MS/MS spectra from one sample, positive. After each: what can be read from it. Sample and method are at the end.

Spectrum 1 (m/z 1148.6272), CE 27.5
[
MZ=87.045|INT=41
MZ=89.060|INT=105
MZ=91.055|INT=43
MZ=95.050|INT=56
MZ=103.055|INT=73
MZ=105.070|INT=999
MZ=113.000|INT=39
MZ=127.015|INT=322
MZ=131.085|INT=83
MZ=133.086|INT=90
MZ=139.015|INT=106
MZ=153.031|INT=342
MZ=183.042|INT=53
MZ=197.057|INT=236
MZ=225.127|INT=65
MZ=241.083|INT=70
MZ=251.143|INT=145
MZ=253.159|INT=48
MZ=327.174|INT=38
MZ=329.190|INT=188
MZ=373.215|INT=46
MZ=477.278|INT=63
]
Fragments with one fitting formula: 133.086 C6H13O3+, 131.085 C10H11+, 105.070 C8H9+, 103.055 C8H7+, 95.050 C6H7O+, 89.060 C4H9O2+. Formula: undetermined. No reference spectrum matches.

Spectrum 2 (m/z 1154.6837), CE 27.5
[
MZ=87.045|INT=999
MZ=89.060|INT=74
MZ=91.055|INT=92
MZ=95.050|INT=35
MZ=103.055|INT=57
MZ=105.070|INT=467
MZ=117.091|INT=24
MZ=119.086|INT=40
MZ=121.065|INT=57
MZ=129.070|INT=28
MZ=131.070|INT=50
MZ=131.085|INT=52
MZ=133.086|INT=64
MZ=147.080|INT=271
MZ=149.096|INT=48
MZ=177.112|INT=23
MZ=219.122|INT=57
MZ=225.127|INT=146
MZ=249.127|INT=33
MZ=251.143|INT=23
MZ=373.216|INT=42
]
Fragments with one fitting formula: 133.086 C6H13O3+, 131.085 C10H11+, 121.065 C8H9O+, 105.070 C8H9+, 103.055 C8H7+, 91.055 C7H7+, 89.060 C4H9O2+, 87.045 C4H7O2+. Formula: undetermined. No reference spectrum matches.

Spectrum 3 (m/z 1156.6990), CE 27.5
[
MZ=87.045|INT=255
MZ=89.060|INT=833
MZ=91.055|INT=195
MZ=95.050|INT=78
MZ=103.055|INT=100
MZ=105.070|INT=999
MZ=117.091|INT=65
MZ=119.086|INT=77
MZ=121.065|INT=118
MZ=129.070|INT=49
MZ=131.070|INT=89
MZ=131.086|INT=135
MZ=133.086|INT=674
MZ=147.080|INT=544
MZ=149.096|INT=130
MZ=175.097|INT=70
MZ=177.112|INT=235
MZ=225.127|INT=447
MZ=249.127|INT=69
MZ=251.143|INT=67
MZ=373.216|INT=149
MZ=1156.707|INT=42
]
Fragments with one fitting formula: 149.096 C10H13O+, 133.086 C6H13O3+, 131.086 C10H11+, 131.070 C6H11O3+, 121.065 C8H9O+, 119.086 C9H11+, 117.091 C6H13O2+, 105.070 C8H9+, 103.055 C8H7+, 95.050 C6H7O+, 91.055 C7H7+, 89.060 C4H9O2+, 87.045 C4H7O2+. Formula: undetermined. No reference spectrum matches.

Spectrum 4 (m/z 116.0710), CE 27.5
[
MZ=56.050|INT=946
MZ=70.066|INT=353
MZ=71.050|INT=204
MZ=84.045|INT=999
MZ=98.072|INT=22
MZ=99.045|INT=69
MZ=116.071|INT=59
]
Likely formula C5H9NO2 ([M+H]+, ion C5H10NO2+). Estimated probability 0.89.
Fragment ions: 56.050: C3H6N+ (C2H4O2 lost); 70.066: C4H8N+ (CH2O2 lost); 71.050: C4H7O+ (CH3NO lost); 84.045: C4H6NO+ (CH4O lost); 99.045: C5H7O2+ (NH3 lost); 116.071: C5H10NO2+ precursor

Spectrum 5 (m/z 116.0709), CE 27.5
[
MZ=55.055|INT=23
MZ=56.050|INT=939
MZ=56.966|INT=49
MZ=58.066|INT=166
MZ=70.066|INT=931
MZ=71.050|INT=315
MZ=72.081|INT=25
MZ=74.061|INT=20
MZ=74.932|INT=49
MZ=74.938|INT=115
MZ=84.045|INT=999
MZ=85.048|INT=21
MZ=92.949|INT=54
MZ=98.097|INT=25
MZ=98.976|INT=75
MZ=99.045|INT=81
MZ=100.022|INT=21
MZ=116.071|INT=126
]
Likely formula C5H9NO2 ([M+H]+, ion C5H10NO2+). Estimated probability 0.90.
Fragment ions: 56.050: C3H6N+ (C2H4O2 lost); 58.066: C3H8N+ (C2H2O2 lost); 70.066: C4H8N+ (CH2O2 lost); 71.050: C4H7O+ (CH3NO lost); 84.045: C4H6NO+ (CH4O lost); 99.045: C5H7O2+ (NH3 lost); 116.071: C5H10NO2+ precursor

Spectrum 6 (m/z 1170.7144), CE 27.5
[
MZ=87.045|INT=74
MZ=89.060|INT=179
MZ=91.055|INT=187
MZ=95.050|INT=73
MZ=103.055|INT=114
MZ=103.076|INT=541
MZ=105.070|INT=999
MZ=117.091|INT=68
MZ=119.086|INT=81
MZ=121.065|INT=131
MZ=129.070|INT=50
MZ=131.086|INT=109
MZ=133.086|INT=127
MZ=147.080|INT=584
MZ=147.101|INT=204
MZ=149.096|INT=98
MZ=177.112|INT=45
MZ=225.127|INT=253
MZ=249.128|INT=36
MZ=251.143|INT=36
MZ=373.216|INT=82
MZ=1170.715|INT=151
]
Fragments with one fitting formula: 149.096 C10H13O+, 133.086 C6H13O3+, 131.086 C10H11+, 121.065 C8H9O+, 119.086 C9H11+, 117.091 C6H13O2+, 105.070 C8H9+, 103.076 C5H11O2+, 103.055 C8H7+, 95.050 C6H7O+, 91.055 C7H7+, 89.060 C4H9O2+, 87.045 C4H7O2+. Formula: undetermined. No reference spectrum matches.

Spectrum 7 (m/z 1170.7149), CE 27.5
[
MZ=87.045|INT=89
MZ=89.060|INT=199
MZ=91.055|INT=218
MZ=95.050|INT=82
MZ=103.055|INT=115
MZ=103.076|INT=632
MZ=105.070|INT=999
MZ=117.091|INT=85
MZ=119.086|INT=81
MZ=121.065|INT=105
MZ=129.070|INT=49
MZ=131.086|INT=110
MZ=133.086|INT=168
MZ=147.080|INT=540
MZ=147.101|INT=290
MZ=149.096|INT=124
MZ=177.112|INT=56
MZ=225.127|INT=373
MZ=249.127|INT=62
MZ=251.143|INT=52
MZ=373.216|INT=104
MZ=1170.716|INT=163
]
Fragments with one fitting formula: 149.096 C10H13O+, 133.086 C6H13O3+, 131.086 C10H11+, 121.065 C8H9O+, 119.086 C9H11+, 117.091 C6H13O2+, 105.070 C8H9+, 103.076 C5H11O2+, 103.055 C8H7+, 95.050 C6H7O+, 91.055 C7H7+, 89.060 C4H9O2+, 87.045 C4H7O2+. Formula: undetermined. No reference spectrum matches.

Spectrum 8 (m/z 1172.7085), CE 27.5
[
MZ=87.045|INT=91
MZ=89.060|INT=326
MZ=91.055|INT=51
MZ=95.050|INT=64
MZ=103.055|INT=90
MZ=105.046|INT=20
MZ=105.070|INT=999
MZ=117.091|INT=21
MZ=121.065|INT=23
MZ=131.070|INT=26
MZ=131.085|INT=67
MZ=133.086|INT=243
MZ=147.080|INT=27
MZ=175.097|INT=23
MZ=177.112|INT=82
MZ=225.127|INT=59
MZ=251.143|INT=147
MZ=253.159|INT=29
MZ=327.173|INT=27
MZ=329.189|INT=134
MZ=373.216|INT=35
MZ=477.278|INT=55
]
Fragments with one fitting formula: 133.086 C6H13O3+, 131.085 C10H11+, 105.070 C8H9+, 103.055 C8H7+, 95.050 C6H7O+, 91.055 C7H7+, 89.060 C4H9O2+, 87.045 C4H7O2+. Formula: undetermined. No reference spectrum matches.

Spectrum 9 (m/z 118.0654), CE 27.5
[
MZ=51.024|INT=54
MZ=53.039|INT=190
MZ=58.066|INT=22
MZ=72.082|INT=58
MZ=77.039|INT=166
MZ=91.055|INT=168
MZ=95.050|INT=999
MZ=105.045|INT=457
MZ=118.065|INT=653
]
Ion formula probably C8H8N+. Much of the strong signal is not assigned to this ion.

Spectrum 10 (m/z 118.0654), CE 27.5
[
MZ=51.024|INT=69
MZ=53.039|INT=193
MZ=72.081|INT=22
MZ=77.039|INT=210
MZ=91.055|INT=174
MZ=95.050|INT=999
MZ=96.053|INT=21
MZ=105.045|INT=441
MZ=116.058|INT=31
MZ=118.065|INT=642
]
Ion formula probably C8H8N+. Much of the strong signal is not assigned to this ion.

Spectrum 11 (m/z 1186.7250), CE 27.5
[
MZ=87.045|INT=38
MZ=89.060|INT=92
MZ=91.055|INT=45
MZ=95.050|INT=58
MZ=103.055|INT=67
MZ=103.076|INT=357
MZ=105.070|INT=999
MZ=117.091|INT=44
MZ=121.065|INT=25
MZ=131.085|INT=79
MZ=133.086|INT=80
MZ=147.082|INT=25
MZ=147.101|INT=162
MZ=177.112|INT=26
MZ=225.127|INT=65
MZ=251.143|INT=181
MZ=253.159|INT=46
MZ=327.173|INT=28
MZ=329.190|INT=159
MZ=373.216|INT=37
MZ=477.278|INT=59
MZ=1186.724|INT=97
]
Fragments with one fitting formula: 147.101 C7H15O3+, 133.086 C6H13O3+, 131.085 C10H11+, 105.070 C8H9+, 103.076 C5H11O2+, 103.055 C8H7+, 95.050 C6H7O+, 89.060 C4H9O2+. Formula: undetermined. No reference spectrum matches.

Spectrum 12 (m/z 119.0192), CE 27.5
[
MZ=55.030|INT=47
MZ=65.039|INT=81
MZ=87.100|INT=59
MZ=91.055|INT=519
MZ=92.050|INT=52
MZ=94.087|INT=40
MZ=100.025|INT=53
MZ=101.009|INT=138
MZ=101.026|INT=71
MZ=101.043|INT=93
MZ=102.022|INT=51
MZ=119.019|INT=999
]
Losses from the precursor: H2O to 101.009. Formula: undetermined. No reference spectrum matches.

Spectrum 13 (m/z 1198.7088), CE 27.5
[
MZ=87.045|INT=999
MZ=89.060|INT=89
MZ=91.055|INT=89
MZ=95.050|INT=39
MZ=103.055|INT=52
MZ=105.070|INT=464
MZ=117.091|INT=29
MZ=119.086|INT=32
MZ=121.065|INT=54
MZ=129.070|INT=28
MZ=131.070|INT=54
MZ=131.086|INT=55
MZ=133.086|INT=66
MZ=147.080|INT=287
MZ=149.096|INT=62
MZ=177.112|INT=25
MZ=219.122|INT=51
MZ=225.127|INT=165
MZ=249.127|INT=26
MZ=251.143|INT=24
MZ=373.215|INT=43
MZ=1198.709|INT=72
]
Fragments with one fitting formula: 149.096 C10H13O+, 147.080 C10H11O+, 133.086 C6H13O3+, 131.086 C10H11+, 131.070 C6H11O3+, 121.065 C8H9O+, 105.070 C8H9+, 103.055 C8H7+, 91.055 C7H7+, 89.060 C4H9O2+, 87.045 C4H7O2+. Formula: undetermined. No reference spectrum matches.

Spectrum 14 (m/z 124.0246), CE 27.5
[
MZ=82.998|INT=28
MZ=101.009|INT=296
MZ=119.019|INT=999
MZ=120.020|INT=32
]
Likely magnesium adduct ion: MgC4H6NO2+. Estimated probability 0.91.

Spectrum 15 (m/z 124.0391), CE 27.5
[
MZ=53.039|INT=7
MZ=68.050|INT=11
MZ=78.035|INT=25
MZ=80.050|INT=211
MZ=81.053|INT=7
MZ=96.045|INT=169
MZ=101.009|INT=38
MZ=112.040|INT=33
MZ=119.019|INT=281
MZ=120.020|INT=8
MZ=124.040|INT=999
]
[M+H]+ of C6H5NO2, probably nicotinic acid, O=C(O)c1cccnc1. Likely class: Pyridines and derivatives. Estimated probability 0.86.
Fragment ions: 78.035: C5H4N+ (CH2O2 lost); 80.050: C5H6N+ (CO2 lost); 96.045: C5H6NO+ (CO lost); 124.040: C6H6NO2+ precursor
Ranked candidates for C6H5NO2 [M+H]+: nicotinic acid, O=C(O)c1cccnc1, p=0.86; 1,4-dihydrofuro[3,4-b]pyrrol-6-one, O=C1OCc2cc[nH]c21, p=0.04; other, p=0.10

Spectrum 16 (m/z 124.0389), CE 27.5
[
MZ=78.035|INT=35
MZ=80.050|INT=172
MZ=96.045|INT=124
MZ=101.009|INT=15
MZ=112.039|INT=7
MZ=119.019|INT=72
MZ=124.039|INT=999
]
[M+H]+ of C6H5NO2, probably nicotinic acid, O=C(O)c1cccnc1. Estimated probability 0.86.
Fragment ions: 78.035: C5H4N+ (CH2O2 lost); 80.050: C5H6N+ (CO2 lost); 96.045: C5H6NO+ (CO lost); 124.039: C6H6NO2+ precursor
Ranked candidates for C6H5NO2 [M+H]+: nicotinic acid, O=C(O)c1cccnc1, p=0.86; 1,4-dihydrofuro[3,4-b]pyrrol-6-one, O=C1OCc2cc[nH]c21, p=0.04; other, p=0.10

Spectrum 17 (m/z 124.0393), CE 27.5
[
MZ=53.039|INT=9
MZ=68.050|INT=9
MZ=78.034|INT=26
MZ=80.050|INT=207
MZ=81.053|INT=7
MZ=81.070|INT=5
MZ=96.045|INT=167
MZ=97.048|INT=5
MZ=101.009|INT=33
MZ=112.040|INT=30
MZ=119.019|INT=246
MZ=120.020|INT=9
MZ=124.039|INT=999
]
[M+H]+ of C6H5NO2, probably nicotinic acid, O=C(O)c1cccnc1. Estimated probability 0.86.
Fragment ions: 78.034: C5H4N+ (CH2O2 lost); 80.050: C5H6N+ (CO2 lost); 96.045: C5H6NO+ (CO lost); 124.039: C6H6NO2+ precursor
Ranked candidates for C6H5NO2 [M+H]+: nicotinic acid, O=C(O)c1cccnc1, p=0.86; 1,4-dihydrofuro[3,4-b]pyrrol-6-one, O=C1OCc2cc[nH]c21, p=0.04; other, p=0.10

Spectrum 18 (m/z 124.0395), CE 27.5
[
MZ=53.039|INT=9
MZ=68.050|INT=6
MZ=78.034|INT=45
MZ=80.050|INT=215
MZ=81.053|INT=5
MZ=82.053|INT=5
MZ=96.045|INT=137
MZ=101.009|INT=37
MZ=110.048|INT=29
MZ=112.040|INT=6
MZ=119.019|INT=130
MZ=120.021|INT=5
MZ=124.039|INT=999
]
[M+H]+ of C6H5NO2, probably nicotinic acid, O=C(O)c1cccnc1. Estimated probability 0.86.
Fragment ions: 53.039: C4H5+ (C2HNO2 lost); 78.034: C5H4N+ (CH2O2 lost); 80.050: C5H6N+ (CO2 lost); 96.045: C5H6NO+ (CO lost); 124.039: C6H6NO2+ precursor
Ranked candidates for C6H5NO2 [M+H]+: nicotinic acid, O=C(O)c1cccnc1, p=0.86; 1,4-dihydrofuro[3,4-b]pyrrol-6-one, O=C1OCc2cc[nH]c21, p=0.04; other, p=0.10

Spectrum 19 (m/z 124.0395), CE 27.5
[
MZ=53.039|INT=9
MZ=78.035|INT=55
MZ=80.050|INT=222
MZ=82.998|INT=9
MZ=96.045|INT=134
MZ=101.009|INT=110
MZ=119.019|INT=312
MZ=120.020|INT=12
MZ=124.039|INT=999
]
[M+H]+ of C6H5NO2, probably nicotinic acid, O=C(O)c1cccnc1.

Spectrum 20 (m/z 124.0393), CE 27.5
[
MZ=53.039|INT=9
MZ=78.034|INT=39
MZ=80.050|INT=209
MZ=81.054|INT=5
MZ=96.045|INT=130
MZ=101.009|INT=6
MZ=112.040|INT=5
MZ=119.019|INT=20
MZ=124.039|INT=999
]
[M+H]+ of C6H5NO2, probably nicotinic acid, O=C(O)c1cccnc1. Estimated probability 0.74.
Fragment ions: 53.039: C4H5+ (C2HNO2 lost); 78.034: C5H4N+ (CH2O2 lost); 80.050: C5H6N+ (CO2 lost); 96.045: C5H6NO+ (CO lost); 124.039: C6H6NO2+ precursor
Ranked candidates for C6H5NO2 [M+H]+: nicotinic acid, O=C(O)c1cccnc1, p=0.74; Isonicotinic acid, O=C(O)c1ccncc1, p=0.07; 1,4-dihydrofuro[3,4-b]pyrrol-6-one, O=C1OCc2cc[nH]c21, p=0.03; other, p=0.16

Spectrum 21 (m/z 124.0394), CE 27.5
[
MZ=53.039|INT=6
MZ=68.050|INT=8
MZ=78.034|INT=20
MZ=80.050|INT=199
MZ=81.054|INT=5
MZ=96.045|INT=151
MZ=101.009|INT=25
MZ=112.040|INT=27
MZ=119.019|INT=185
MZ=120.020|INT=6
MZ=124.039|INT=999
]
[M+H]+ of C6H5NO2, probably nicotinic acid, O=C(O)c1cccnc1. Likely class: Pyridines and derivatives. Estimated probability 0.86.
Fragment ions: 68.050: C4H6N+ (C2O2 lost); 78.034: C5H4N+ (CH2O2 lost); 80.050: C5H6N+ (CO2 lost); 96.045: C5H6NO+ (CO lost); 124.039: C6H6NO2+ precursor
Ranked candidates for C6H5NO2 [M+H]+: nicotinic acid, O=C(O)c1cccnc1, p=0.86; 1,4-dihydrofuro[3,4-b]pyrrol-6-one, O=C1OCc2cc[nH]c21, p=0.04; other, p=0.10

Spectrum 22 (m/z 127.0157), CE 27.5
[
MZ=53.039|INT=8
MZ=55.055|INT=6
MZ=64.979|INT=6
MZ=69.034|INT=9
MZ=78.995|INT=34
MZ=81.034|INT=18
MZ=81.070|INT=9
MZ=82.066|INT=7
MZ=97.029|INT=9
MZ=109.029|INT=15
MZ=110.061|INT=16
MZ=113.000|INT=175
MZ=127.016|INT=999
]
[M+H]+ of C2H7O4P, probably Dimethyl phosphate, COP(=O)(O)OC. Likely class: Organic phosphoric acids and derivatives. Estimated probability 0.89.
Fragment ions: 113.000: CH6O4P+ (CH2 lost); 127.016: C2H8O4P+ precursor
Ranked candidates for C2H7O4P [M+H]+: Dimethyl phosphate, COP(=O)(O)OC, p=0.89; other, p=0.11

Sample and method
Study organism: Scutellaria barbata
Acquired on: Q Exactive
Study: Reference metabolome of Scutellaria barbata, several tissues, redundant spectra removed
